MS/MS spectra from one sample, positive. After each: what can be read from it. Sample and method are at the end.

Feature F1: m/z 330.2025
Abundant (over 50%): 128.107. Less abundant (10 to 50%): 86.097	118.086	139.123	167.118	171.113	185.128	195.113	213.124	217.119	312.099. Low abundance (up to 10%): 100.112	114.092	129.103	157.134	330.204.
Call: Likely formula C15H27N3O5 ([M+H]+, ion C15H28N3O5+). It comes off at 2.3 min.
Assigned peaks: 330.204 = C15H28N3O5+ (precursor); 217.119 = C9H17N2O4+; 213.124 = C10H17N2O3+; 195.113 = C10H15N2O2+; 185.128 = C9H17N2O2+; 171.113 = C8H15N2O2+; 167.118 = C9H15N2O+; 157.134 = C8H17N2O+; 139.123 = C8H15N2+; 129.103 = C6H13N2O+; 128.107 = C7H14NO+; 118.086 = C5H12NO2+; 114.092 = C6H12NO+; 100.112 = C6H14N+; 86.097 = C5H12N+

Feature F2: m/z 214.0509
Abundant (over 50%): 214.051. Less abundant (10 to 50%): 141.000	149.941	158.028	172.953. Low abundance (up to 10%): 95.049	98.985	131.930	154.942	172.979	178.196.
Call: [M+Na]+ of C7H13NO3S, probably N-acetyl-dl-methionine, CSCCC(NC(C)=O)C(=O)O. Class: Carboxylic acids and derivatives. This ion alone may not settle the call. It comes off at 1.2 min.
Assigned peaks: 214.051 = C7H13NNaO3S+ (precursor); 158.028 = C6H8NO2S+; 141.000 = C6H5O2S+; 95.049 = C6H7O+

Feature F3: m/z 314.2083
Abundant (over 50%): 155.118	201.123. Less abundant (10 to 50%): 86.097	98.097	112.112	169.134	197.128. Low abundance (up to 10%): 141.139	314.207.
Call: Likely formula C15H27N3O4 ([M+H]+, ion C15H28N3O4+). Class: Carboxylic acids and derivatives. It comes off at 1.9 min.
Assigned peaks: 314.207 = C15H28N3O4+ (precursor); 201.123 = C9H17N2O3+; 197.128 = C10H17N2O2+; 169.134 = C9H17N2O+; 155.118 = C8H15N2O+; 141.139 = C8H17N2+; 112.112 = C7H14N+; 98.097 = C6H12N+; 86.097 = C5H12N+

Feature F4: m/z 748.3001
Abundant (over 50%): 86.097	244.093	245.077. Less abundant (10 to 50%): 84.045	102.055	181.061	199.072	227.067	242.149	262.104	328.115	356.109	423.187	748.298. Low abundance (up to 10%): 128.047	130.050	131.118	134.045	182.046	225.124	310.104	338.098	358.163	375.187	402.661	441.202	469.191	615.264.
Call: By mass alone: 130.050 C5H8NO3+, 102.055 C4H8NO2+, 86.097 C5H12N+, 84.045 C4H6NO+. No confident formula. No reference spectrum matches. It comes off at 1.1 min.

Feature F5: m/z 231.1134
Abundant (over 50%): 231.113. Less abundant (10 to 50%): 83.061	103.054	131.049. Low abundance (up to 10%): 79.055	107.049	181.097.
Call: Ion formula probably C13H15N2O2+. A better scan would help confirm this. It comes off at 1.9 min.
Chance of each structure for C13H14N2O2 [M+H]+: 2-(4-methylimidazol-1-yl)-3-phenylpropanoic acid, Cc1cn(C(Cc2ccccc2)C(=O)O)cn1 0.33; 2-(5-methylimidazol-1-yl)-3-phenylpropanoic acid, Cc1cncn1C(Cc1ccccc1)C(=O)O 0.09; 2-(2-methylimidazol-1-yl)-3-phenylpropanoic acid, Cc1nccn1C(Cc1ccccc1)C(=O)O 0.05; other 0.53
Assigned peaks: 231.113 = C13H15N2O2+ (precursor); 181.097 = C9H13N2O2+; 131.049 = C9H7O+; 107.049 = C7H7O+; 103.054 = C8H7+; 83.061 = C4H7N2+; 79.055 = C6H7+

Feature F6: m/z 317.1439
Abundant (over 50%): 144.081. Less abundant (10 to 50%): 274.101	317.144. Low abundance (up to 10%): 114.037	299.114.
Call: Formula candidates: C16H21N4OS+, score 0.65. If right, neutral C16H20N4OS, [M+H]+. Under C16H21N4OS+: assigned ions: 274.101 C14H16N3OS+, 144.081 C10H10N+, 114.037 C5H8NS+. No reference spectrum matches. It comes off at 2.5 min.

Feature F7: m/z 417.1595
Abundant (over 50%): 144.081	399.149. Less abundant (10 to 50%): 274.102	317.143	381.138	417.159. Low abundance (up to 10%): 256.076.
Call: Likely formula C20H24N4O4S ([M+H]+, ion C20H25N4O4S+). It comes off at 3.1 min.
Assigned peaks: 417.159 = C20H25N4O4S+ (precursor); 399.149 = C20H23N4O3S+; 381.138 = C20H21N4O2S+; 317.143 = C16H21N4OS+; 144.081 = C10H10N+

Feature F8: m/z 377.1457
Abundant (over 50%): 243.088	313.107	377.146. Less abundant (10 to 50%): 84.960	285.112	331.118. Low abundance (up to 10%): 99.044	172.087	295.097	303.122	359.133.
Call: [M+H]+ of C17H20N4O6, probably Riboflavin, Cc1cc2nc3c(=O)[nH]c(=O)nc-3n(CC(O)C(O)C(O)CO)c2cc1C. Class: Pteridines and derivatives. It comes off at 2.1 min.
Chance of each structure for C17H20N4O6 [M+H]+: Riboflavin, Cc1cc2nc3c(=O)[nH]c(=O)nc-3n(CC(O)C(O)C(O)CO)c2cc1C 0.86; other 0.14
Assigned peaks: 377.146 = C17H21N4O6+ (precursor); 331.118 = C16H17N3O5+•; 313.107 = C16H15N3O4+•; 285.112 = C15H15N3O3+•; 243.088 = C12H11N4O2+ (piece *n1c2nc(=O)[nH]c(=O)c-2nc2cc(C)c(C)cc21); 172.087 = C10H10N3+; 99.044 = C5H7O2+

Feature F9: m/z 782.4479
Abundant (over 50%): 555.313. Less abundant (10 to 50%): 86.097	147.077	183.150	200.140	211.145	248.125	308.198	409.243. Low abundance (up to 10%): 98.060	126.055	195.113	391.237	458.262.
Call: By mass alone: 147.077 C5H11N2O3+, 126.055 C6H8NO2+, 98.060 C5H8NO+, 86.097 C5H12N+. No confident formula. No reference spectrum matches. It comes off at 2.2 min.

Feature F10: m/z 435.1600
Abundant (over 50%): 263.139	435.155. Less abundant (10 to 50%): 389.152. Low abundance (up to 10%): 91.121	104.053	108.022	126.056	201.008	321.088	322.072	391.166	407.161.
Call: By mass alone: 126.056 C6H8NO2+. Formula candidates: C21H27N2O6S+, score 0.19. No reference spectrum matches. It comes off at 2.1 min.

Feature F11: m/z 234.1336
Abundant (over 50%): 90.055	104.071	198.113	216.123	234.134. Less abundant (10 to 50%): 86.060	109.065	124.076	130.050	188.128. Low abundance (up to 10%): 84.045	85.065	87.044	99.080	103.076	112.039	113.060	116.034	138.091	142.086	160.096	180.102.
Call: Tentatively Hopantenic acid, CC(C)(CO)C(O)C(=O)NCCCC(=O)O or a related isomer (C10H19NO5, [M+H]+). It comes off at 1.4 min.
Chance of each structure for C10H19NO5 [M+H]+: Hopantenic acid, CC(C)(CO)C(O)C(=O)NCCCC(=O)O 0.35; CC(CNC(=O)C(O)C(C)(C)CO)C(=O)O 0.29; CC(CC(=O)O)NC(=O)C(O)C(C)(C)CO 0.03; other 0.33
Assigned peaks: 234.134 = C10H20NO5+ (precursor); 216.123 = C10H18NO4+; 198.113 = C10H16NO3+; 188.128 = C9H18NO3+; 180.102 = C10H14NO2+; 160.096 = C7H14NO3+; 142.086 = C7H12NO2+; 138.091 = C8H12NO+; 130.050 = C5H8NO3+; 124.076 = C7H10NO+; 116.034 = C4H6NO3+; 113.060 = C6H9O2+; 112.039 = C5H6NO2+; 109.065 = C7H9O+; 104.071 = C4H10NO2+; 103.076 = C5H11O2+; 99.080 = C6H11O+; 90.055 = C3H8NO2+; 87.044 = C4H7O2+; 86.060 = C4H8NO+; 85.065 = C5H9O+; 84.045 = C4H6NO+

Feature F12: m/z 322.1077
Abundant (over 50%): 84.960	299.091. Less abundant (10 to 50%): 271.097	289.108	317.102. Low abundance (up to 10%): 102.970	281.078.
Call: Likely calcium adduct ion: CaC13H20N3O4+. It comes off at 1.5 min.

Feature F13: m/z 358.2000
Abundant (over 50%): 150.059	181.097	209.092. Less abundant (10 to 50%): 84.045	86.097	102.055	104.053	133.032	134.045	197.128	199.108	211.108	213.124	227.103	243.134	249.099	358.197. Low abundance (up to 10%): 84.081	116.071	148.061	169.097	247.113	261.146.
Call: By mass alone: 169.097 C8H13N2O2+, 102.055 C4H8NO2+, 86.097 C5H12N+, 84.081 C5H10N+, 84.045 C4H6NO+. No confident formula. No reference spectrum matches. It comes off at 1.7 min.

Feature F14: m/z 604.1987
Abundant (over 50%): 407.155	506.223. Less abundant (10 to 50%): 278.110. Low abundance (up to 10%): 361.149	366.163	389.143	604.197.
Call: Likely formula C21H36N5O12P ([M+Na]+, ion C21H36N5NaO12P+). This ion alone may not settle the call. It comes off at 1.1 min.
Assigned peaks: 604.197 = C21H36N5NaO12P+ (precursor); 506.223 = C21H33N5NaO8+

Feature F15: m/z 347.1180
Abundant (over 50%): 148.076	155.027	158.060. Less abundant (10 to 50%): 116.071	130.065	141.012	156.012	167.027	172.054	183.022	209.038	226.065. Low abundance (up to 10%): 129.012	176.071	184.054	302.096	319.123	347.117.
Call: By mass alone: 130.065 C9H8N+, 116.071 C5H10NO2+. Formula candidates: C16H19N4O3S+, score 0.24. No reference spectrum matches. It comes off at 2.1 min.

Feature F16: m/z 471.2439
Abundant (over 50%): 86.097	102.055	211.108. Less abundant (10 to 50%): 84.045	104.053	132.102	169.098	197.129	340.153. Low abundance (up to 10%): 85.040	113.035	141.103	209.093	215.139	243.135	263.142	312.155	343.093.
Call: Ion formula probably C21H35N4O8+. It comes off at 2.6 min.
Assigned peaks: 312.155 = C14H22N3O5+; 243.135 = C11H19N2O4+; 215.139 = C10H19N2O3+; 211.108 = C10H15N2O3+; 197.129 = C10H17N2O2+; 169.098 = C8H13N2O2+; 141.103 = C7H13N2O+; 132.102 = C6H14NO2+; 113.035 = C4H5N2O2+; 102.055 = C4H8NO2+; 86.097 = C5H12N+; 85.040 = C3H5N2O+; 84.045 = C4H6NO+

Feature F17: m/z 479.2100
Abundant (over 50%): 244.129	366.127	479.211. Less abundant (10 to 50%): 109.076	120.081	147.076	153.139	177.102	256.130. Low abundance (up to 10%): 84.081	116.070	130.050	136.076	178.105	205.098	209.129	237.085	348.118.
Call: Likely formula C20H32N4O8 ([M+Na]+, ion C20H32N4NaO8+). This ion alone may not settle the call. It comes off at 2.4 min.
Assigned peaks: 479.211 = C20H32N4NaO8+ (precursor); 366.127 = C14H21N3NaO7+; 348.118 = C14H19N3NaO6+; 256.130 = C11H18N3O4+; 244.129 = C10H18N3O4+; 237.085 = C9H14N2NaO4+; 209.129 = C11H17N2O2+; 205.098 = C11H13N2O2+; 177.102 = C10H13N2O+; 153.139 = C9H17N2+; 147.076 = C5H11N2O3+; 136.076 = C8H10NO+; 130.050 = C5H8NO3+; 120.081 = C8H10N+; 116.070 = C5H10NO2+; 109.076 = C6H9N2+; 84.081 = C5H10N+

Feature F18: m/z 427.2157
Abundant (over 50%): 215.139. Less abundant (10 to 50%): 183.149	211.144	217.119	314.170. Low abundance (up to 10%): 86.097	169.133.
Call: By mass alone: 86.097 C5H12N+. Formula candidates: C17H32N4NaO7+, score 0.09. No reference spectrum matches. It comes off at 1.7 min.

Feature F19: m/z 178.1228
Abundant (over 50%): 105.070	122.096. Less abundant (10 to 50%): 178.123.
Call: [M+H]+ of C11H15NO, probably N-Phenethylpropionamide, CCC(=O)NCCc1ccccc1. It comes off at 3.0 min.
Chance of each structure for C11H15NO [M+H]+: N-Phenethylpropionamide, CCC(=O)NCCc1ccccc1 0.77; other 0.23
Assigned peaks: 178.123 = C11H16NO+ (precursor); 122.096 = C8H12N+ (piece *NCCc1ccccc1); 105.070 = C8H9+ (piece *CCc1ccccc1)

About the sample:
Organism: Bacillus subtilis
Acquired on: Q Exactive
Sample metadata: medium: LB agar; genotype: wild type; time: 96 h
Dataset: Pseud Bac timecourse 2
